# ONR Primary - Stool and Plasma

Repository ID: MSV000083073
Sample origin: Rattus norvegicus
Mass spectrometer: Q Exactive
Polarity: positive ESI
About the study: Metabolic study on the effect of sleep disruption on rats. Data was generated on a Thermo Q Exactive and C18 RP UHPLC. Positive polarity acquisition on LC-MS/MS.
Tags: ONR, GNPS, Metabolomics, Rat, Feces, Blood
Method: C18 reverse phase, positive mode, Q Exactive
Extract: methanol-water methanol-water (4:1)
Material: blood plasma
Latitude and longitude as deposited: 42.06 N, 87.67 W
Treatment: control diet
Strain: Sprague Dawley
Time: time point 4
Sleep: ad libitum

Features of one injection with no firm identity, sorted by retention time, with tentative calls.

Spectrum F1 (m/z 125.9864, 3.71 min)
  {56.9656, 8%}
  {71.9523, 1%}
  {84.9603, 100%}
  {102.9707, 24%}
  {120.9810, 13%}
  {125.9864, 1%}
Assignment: Likely calcium adduct ion: CaC3H4NO2+.

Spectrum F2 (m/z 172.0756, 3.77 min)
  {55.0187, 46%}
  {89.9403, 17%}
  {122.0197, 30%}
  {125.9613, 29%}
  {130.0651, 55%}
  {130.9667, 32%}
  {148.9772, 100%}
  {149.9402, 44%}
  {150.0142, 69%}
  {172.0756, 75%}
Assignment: Tentative composition C11H10NO+. Much of the strong signal is not assigned to this ion.

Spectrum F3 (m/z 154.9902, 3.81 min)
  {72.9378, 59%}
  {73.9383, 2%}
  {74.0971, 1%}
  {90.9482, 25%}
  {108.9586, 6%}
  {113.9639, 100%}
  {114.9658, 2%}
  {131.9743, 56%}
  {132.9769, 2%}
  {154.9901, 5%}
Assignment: Reads as inorganic or metal-containing ion.

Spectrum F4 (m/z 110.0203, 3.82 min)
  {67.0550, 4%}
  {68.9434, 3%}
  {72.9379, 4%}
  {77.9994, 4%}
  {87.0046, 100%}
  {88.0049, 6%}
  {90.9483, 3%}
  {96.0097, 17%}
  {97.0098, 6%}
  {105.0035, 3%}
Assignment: Likely magnesium adduct ion: MgC2H4N3O+. This scan alone may not settle the call.

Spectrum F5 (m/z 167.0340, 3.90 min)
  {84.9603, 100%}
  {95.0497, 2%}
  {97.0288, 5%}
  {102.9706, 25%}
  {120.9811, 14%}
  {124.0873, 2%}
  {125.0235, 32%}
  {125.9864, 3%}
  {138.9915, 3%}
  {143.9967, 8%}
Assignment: Reads as inorganic or metal-containing ion.

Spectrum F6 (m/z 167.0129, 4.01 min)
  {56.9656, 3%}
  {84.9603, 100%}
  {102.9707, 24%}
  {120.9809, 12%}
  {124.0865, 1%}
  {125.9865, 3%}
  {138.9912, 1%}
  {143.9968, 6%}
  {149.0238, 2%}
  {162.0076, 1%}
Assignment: Reads as inorganic or metal-containing ion.

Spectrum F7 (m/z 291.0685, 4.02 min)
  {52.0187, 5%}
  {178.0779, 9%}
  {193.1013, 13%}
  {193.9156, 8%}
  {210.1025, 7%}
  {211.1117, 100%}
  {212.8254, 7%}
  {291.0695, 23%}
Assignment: Mass differences fit SO3 to 211.1117. Ranked ion formulas (unconfirmed): C15H15O4S+, score 0.84. The first would be C15H14O4S as [M+H]+. If C15H15O4S+: assigned ions: 211.1117 C15H15O+, 193.1013 C15H13+.

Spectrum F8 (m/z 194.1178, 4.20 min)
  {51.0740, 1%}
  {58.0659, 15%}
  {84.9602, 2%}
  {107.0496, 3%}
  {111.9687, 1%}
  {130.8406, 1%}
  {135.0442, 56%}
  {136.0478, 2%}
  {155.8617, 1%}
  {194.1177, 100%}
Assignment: [M]+ of C11H16NO2; best candidate, uncertain: (4-carboxyphenyl)methyl-trimethylazanium, C[N+](C)(C)Cc1ccc(C(=O)O)cc1.
Structure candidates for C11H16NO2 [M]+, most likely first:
  (4-carboxyphenyl)methyl-trimethylazanium, C[N+](C)(C)Cc1ccc(C(=O)O)cc1 (58%)
  (3-carboxyphenyl)methyl-trimethylazanium, C[N+](C)(C)Cc1cccc(C(=O)O)c1 (6%)
  other (36%)
Peak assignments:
  194.1177 = C11H16NO2+ precursor
  135.0442 = C8H7O2+ (C3H9N lost)
  107.0496 = C7H7O+ (C4H9NO lost)
  58.0659 = C3H8N+ (C8H8O2 lost)

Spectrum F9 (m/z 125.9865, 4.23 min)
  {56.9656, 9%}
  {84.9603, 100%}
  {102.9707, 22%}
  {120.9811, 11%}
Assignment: Likely calcium adduct ion: CaC3H4NO2+.

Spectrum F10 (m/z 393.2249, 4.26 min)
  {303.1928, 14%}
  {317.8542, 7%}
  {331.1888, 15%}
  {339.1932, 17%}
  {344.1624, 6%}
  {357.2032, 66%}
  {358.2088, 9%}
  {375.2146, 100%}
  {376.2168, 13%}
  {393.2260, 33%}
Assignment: [M+Na]+ of C20H34O6; best candidate, uncertain: TXB2, CCCCCC(O)C=CC1OC(O)CC(O)C1CC=CCCCC(=O)O. Class: Fatty Acyls.
Structure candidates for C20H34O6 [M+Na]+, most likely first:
  TXB2, CCCCCC(O)C=CC1OC(O)CC(O)C1CC=CCCCC(=O)O (52%)
  6-keto-PGF1a, CCCCCC(O)C=CC1C(O)CC(O)C1CC(=O)CCCCC(=O)O (8%)
  other (40%)
Peak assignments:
  393.2260 = C20H34NaO6+ precursor
  375.2146 = C20H32NaO5+ (H2O lost)
  331.1888 = C18H28NaO4+ (C2H6O2 lost)
  303.1928 = C17H28NaO3+ (C3H6O3 lost)

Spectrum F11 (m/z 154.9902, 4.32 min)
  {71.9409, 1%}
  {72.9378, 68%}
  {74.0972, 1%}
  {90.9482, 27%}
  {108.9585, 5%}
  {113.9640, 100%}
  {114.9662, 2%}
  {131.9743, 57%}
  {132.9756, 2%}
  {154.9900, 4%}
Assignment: Reads as inorganic or metal-containing ion.

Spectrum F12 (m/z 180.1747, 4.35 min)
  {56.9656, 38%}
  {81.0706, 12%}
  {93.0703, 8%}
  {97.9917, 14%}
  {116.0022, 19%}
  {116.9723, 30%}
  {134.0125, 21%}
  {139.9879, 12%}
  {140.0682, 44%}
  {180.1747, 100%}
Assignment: The ion is C12H22N+. This scan alone may not settle the call. Much of the strong signal is not assigned to this ion.

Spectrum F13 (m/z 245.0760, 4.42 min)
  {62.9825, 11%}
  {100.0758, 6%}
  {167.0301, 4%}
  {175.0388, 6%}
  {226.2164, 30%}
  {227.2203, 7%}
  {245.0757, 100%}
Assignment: Mass differences fit C6H6 to 167.0301. Small ions: 100.0758 C5H10NO+.

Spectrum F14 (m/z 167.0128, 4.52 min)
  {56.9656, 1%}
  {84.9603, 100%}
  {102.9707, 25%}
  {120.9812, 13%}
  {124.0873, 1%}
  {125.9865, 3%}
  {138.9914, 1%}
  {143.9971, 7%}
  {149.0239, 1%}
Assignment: Reads as inorganic or metal-containing ion.

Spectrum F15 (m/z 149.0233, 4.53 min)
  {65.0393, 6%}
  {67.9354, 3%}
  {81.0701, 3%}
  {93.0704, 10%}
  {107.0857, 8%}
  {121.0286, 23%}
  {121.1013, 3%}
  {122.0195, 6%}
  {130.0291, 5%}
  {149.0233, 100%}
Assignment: The ion is C8H5O3+.
